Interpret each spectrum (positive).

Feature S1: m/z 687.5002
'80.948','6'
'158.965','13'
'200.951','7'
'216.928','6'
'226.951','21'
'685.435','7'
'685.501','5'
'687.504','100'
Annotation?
Likely inorganic or metal-containing ion. Estimated probability 0.80. Elutes at 522 s.

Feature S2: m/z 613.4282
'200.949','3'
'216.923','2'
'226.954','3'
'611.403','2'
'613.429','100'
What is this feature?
Best ion formula, uncertain: C32H62NaO9+. Another ion of the same compound would help confirm this. Elutes at 504 s.

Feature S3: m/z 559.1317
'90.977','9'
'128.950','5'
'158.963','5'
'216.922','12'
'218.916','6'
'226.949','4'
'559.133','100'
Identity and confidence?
Likely siloxane background ion. This scan alone may not settle the call. Estimated probability 0.93. Elutes at 501 s.

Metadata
Source given for the study: Marine Sediment
MS platform: impact
Study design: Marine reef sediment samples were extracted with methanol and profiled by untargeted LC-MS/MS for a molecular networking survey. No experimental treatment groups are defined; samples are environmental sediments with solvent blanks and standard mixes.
This injection: extract: 50% methanol; method: C18 RP-UHPLC, positive mode, Bruker maXis Impact; material: marine reef sediment
Project: SEED Sediment Samples Dec 2018
Keywords: Marine Sediment, Reef, Soil
